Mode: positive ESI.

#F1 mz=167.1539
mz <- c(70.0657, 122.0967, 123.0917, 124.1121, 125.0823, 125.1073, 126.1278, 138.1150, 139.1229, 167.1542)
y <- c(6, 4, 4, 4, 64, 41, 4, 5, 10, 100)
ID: Ion formula probably C10H19N2+. It comes off at 4.4 min.

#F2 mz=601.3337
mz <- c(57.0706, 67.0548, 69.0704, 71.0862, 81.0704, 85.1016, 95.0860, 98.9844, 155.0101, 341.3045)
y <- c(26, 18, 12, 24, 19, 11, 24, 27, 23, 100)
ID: Probably LPI 18:0, C27H53O12P, as [M+H]+. Confidence 0.74. It comes off at 3.1 min.
Assigned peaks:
- m/z 341.3045 C21H41O3+
- m/z 155.0101 C3H8O5P+
- m/z 98.9844 H4O4P+
- m/z 95.0860 C7H11+
- m/z 85.1016 C6H13+
- m/z 81.0704 C6H9+
- m/z 71.0862 C5H11+
- m/z 69.0704 C5H9+
- m/z 67.0548 C5H7+
- m/z 57.0706 C4H9+

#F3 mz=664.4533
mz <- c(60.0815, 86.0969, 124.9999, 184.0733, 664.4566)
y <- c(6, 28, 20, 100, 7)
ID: Probably PC 26:1;O, C34H66NO9P, as [M+H]+. Confidence 0.78. It comes off at 3.2 min.
Assigned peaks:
- m/z 664.4566 C34H67NO9P+ (precursor)
- m/z 184.0733 C5H15NO4P+
- m/z 124.9999 C2H6O4P+
- m/z 86.0969 C5H12N+
- m/z 60.0815 C3H10N+

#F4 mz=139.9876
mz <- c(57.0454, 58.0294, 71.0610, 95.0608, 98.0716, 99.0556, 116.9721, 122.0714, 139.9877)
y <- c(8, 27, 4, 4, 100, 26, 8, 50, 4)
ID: No confident match or formula. It comes off at 4.6 min.

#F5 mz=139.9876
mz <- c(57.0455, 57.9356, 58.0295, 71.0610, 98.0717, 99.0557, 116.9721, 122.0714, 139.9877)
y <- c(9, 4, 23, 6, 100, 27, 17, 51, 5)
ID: No confident match or formula. It comes off at 4.2 min.

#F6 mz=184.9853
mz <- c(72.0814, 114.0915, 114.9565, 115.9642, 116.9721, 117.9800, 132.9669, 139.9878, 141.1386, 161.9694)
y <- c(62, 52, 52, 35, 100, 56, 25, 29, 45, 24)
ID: Likely inorganic or metal-containing ion. Confidence 0.80. It comes off at 3.1 min.

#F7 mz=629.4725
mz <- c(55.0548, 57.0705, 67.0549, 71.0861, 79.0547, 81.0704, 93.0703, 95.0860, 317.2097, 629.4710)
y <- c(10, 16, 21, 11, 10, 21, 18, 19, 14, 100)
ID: Small ions: 95.0860 C7H11+, 93.0703 C7H9+, 81.0704 C6H9+, 79.0547 C6H7+, 71.0861 C5H11+, 67.0549 C5H7+, 57.0705 C4H9+, 55.0548 C4H7+. It comes off at 3.9 min.

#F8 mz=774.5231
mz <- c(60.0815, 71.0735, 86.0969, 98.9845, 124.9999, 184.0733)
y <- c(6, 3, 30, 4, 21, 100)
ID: Small ions: 86.0969 C5H12N+, 60.0815 C3H10N+. It comes off at 3.3 min.

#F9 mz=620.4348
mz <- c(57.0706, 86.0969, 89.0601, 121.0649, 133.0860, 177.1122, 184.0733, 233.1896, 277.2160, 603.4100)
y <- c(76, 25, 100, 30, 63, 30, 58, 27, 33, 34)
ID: Tentative formulas, best first: C32H62NO10+ 0.87. If C32H62NO10+: peaks explained: 603.4100 C32H59O10+, 277.2160 C18H29O2+, 233.1896 C16H25O+, 177.1122 C8H17O4+, 133.0860 C6H13O3+, 121.0649 C8H9O+, 89.0601 C4H9O2+, 57.0706 C4H9+. Mass differences fit NH3 to 603.4100. It comes off at 3.0 min.

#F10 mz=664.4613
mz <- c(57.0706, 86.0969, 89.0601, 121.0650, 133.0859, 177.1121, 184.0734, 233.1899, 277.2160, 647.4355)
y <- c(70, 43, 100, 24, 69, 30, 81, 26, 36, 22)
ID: Small ions: 121.0650 C8H9O+, 89.0601 C4H9O2+, 86.0969 C5H12N+, 57.0706 C4H9+. Commonly read as 89.0601 (polyethylene glycol unit), though other structures fit. It comes off at 3.0 min.

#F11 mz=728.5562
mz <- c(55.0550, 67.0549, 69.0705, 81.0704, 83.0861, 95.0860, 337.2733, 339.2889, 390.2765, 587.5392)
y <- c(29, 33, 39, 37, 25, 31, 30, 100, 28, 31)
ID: C41H79NO7P+; most likely C41H78NO7P as [M+H]+. No structure assigned. Likely class: Glycerophospholipids. Confidence 0.85. It comes off at 4.1 min.
Assigned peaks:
- m/z 587.5392 C39H71O3+
- m/z 390.2765 C20H41NO4P+
- m/z 339.2889 C21H39O3+
- m/z 337.2733 C21H37O3+
- m/z 95.0860 C7H11+
- m/z 83.0861 C6H11+
- m/z 81.0704 C6H9+
- m/z 69.0705 C5H9+
- m/z 67.0549 C5H7+
- m/z 55.0550 C4H7+

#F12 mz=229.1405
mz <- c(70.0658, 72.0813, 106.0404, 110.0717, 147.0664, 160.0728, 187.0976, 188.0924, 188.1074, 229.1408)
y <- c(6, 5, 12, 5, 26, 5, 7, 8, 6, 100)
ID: No annotation. It comes off at 4.9 min.

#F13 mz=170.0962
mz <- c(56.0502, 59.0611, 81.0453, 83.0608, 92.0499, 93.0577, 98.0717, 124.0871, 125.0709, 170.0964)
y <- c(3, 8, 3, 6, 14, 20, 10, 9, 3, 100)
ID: Ion formula C12H12N+; adduct and structure open. It comes off at 5.0 min.

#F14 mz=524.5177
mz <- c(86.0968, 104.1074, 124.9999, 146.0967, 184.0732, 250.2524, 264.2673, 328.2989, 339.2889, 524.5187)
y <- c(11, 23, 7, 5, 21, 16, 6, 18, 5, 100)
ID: Small ions: 146.0967 C10H12N+, 104.1074 C5H14NO+, 86.0968 C5H12N+. Commonly read as 104.1074 (choline), though other structures fit. It comes off at 4.0 min.

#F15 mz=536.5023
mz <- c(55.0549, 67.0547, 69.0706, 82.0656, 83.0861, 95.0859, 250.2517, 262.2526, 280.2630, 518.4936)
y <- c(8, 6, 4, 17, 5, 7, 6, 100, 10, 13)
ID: A weak lead: Cer 34:2;O2, C34H65NO3, [M+H]+. Confidence 0.51. It comes off at 3.8 min.
Assigned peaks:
- m/z 518.4936 C34H64NO2+ (H2O lost)
- m/z 280.2630 C18H34NO+
- m/z 262.2526 C18H32N+
- m/z 95.0859 C7H11+
- m/z 83.0861 C6H11+
- m/z 82.0656 C5H8N+
- m/z 69.0706 C5H9+
- m/z 67.0547 C5H7+
- m/z 55.0549 C4H7+

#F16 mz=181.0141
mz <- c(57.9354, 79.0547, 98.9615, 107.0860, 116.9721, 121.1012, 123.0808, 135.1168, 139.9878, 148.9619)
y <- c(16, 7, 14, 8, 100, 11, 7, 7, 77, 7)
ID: Likely inorganic or metal-containing ion. Confidence 0.80. It comes off at 3.1 min.

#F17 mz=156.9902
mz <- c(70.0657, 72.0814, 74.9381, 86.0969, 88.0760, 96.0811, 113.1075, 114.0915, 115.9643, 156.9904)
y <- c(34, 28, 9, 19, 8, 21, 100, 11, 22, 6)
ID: Unknown. It comes off at 3.9 min.

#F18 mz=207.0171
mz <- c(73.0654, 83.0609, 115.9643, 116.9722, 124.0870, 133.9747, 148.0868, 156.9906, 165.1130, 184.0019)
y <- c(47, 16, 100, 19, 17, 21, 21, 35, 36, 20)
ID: Small ions: 83.0609 C4H7N2+. It comes off at 3.7 min.

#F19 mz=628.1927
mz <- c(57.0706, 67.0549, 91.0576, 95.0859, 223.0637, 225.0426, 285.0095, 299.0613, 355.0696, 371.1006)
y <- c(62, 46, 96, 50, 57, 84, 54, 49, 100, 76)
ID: Likely siloxane background ion. Confidence 0.95. It comes off at 3.7 min.

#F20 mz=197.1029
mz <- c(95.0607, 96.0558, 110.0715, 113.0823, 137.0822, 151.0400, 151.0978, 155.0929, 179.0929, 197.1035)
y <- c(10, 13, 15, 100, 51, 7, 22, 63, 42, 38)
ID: C8H13N4O2+; most likely C8H12N4O2 as [M+H]+. No structure assigned. A better scan would help confirm this. Confidence 0.92. It comes off at 4.8 min.
Assigned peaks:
- m/z 197.1035 C8H13N4O2+ (precursor)
- m/z 179.0929 C8H11N4O+ (H2O lost)
- m/z 155.0929 C6H11N4O+ (C2H2O lost)
- m/z 151.0978 C7H11N4+ (CH2O2 lost)
- m/z 137.0822 C6H9N4+ (C2H4O2 lost)
- m/z 113.0823 C4H9N4+ (C4H4O2 lost)
- m/z 110.0715 C5H8N3+ (C3H5NO2 lost)
- m/z 96.0558 C4H6N3+
- m/z 95.0607 C5H7N2+

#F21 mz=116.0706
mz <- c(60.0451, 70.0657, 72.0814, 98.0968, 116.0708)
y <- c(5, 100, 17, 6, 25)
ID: [M+H]+ of C5H9NO2, probably Proline, O=C(O)C1CCCN1. Likely class: Carboxylic acids and derivatives. Confidence 0.81. It comes off at 4.6 min.
Assigned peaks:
- m/z 116.0708 C5H10NO2+ (precursor)
- m/z 72.0814 C4H10N+ (CO2 lost)
- m/z 70.0657 C4H8N+ pyrrolinium (proline/pyrrolidine immonium)
- m/z 60.0451 C2H6NO+ (C3H4O lost)
Possible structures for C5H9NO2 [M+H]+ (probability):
- Proline, O=C(O)C1CCCN1: 0.81
- not listed: 0.19

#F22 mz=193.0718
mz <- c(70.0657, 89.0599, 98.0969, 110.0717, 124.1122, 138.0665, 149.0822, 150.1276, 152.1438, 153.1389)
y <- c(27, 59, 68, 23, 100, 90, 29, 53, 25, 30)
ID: Mass differences fit CO2 to 149.0822. Small ions: 138.0665 C6H8N3O+, 89.0599 C4H9O2+, 70.0657 C4H8N+. Commonly read as 89.0599 (polyethylene glycol unit), 70.0657 (proline immonium), though other structures fit. It comes off at 4.8 min.

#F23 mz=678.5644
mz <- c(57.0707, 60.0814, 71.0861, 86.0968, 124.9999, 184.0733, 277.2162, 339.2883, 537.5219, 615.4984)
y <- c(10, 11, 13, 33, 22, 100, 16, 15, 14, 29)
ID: Small ions: 86.0968 C5H12N+, 71.0861 C5H11+, 60.0814 C3H10N+, 57.0707 C4H9+. It comes off at 3.9 min.

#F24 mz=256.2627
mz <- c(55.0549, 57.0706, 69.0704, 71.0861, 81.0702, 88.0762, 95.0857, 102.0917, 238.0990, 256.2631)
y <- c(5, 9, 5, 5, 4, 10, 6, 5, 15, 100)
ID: C16H34NO+; most likely C16H33NO as [M+H]+. No structure assigned. Confidence 0.77. It comes off at 3.6 min.
Assigned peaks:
- m/z 256.2631 C16H34NO+ (precursor)
- m/z 102.0917 C5H12NO+
- m/z 95.0857 C7H11+
- m/z 88.0762 C4H10NO+
- m/z 81.0702 C6H9+
- m/z 71.0861 C5H11+
- m/z 69.0704 C5H9+
- m/z 57.0706 C4H9+
- m/z 55.0549 C4H7+
Possible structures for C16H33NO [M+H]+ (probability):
- Palmitamide, CCCCCCCCCCCCCCCC(N)=O: 0.20
- not listed: 0.80

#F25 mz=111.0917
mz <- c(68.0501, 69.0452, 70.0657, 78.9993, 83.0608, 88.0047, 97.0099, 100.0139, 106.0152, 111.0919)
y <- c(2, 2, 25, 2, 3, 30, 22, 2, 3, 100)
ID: Ion formula C6H11N2+; adduct and structure open. It comes off at 4.6 min.

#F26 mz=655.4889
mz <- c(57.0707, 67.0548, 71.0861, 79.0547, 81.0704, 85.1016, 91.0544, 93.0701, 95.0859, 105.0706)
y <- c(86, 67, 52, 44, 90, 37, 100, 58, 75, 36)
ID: Ion formula probably C39H68NaO6+. It comes off at 3.9 min.
Assigned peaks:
- m/z 105.0706 C8H9+
- m/z 95.0859 C7H11+
- m/z 93.0701 C7H9+
- m/z 91.0544 C7H7+
- m/z 85.1016 C6H13+
- m/z 81.0704 C6H9+
- m/z 79.0547 C6H7+
- m/z 71.0861 C5H11+
- m/z 67.0548 C5H7+
- m/z 57.0707 C4H9+

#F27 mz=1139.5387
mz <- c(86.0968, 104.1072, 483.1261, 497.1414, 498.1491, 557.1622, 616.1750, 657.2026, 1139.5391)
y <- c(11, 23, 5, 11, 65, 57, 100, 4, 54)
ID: Small ions: 104.1072 C5H14NO+, 86.0968 C5H12N+. Commonly read as 104.1072 (choline), though other structures fit. It comes off at 3.0 min.

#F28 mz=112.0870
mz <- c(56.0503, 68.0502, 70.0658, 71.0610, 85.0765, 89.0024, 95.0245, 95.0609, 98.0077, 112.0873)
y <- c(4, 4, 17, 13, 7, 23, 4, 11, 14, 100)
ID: Ion formula C5H10N3+; adduct and structure open. Likely class: Azoles. Confidence 1.00. It comes off at 4.6 min.
Assigned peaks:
- m/z 112.0873 C5H10N3+ (precursor)
- m/z 95.0609 C5H7N2+ (NH3 lost)
- m/z 85.0765 C4H9N2+ (HCN lost)
- m/z 71.0610 C3H7N2+ (C2H3N lost)
- m/z 70.0658 C4H8N+ (CH2N2 lost)
- m/z 68.0502 C4H6N+ (CH4N2 lost)
- m/z 56.0503 C3H6N+ (C2H4N2 lost)

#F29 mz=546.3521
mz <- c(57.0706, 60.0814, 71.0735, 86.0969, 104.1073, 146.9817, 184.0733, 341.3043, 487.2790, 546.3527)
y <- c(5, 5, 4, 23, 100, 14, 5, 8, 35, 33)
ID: C26H54NNaO7P+; most likely C26H54NO7P as [M+Na]+. No structure assigned. Likely class: Glycerophospholipids. Confidence 0.98. It comes off at 3.0 min.
Assigned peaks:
- m/z 546.3527 C26H54NNaO7P+ (precursor)
- m/z 487.2790 C23H45NaO7P+ (C3H9N lost)
- m/z 341.3043 C21H41O3+
- m/z 146.9817 C2H5NaO4P+
- m/z 104.1073 C5H14NO+
- m/z 86.0969 C5H12N+
- m/z 60.0814 C3H10N+
- m/z 57.0706 C4H9+

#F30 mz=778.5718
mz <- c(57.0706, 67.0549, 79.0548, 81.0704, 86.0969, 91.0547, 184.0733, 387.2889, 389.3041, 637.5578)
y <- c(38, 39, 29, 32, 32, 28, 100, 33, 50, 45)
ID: Ion formula probably C45H81NO7P+. Likely class: Glycerophospholipids. Confidence 0.84. It comes off at 3.3 min.
Assigned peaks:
- m/z 637.5578 C43H73O3+
- m/z 389.3041 C25H41O3+
- m/z 387.2889 C25H39O3+
- m/z 184.0733 C5H15NO4P+
- m/z 91.0547 C7H7+
- m/z 86.0969 C5H12N+
- m/z 81.0704 C6H9+
- m/z 79.0548 C6H7+
- m/z 67.0549 C5H7+
- m/z 57.0706 C4H9+

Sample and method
Mass spectrometer: Q Exactive Plus
Method: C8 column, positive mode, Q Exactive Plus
Run type: pooled QC
Project: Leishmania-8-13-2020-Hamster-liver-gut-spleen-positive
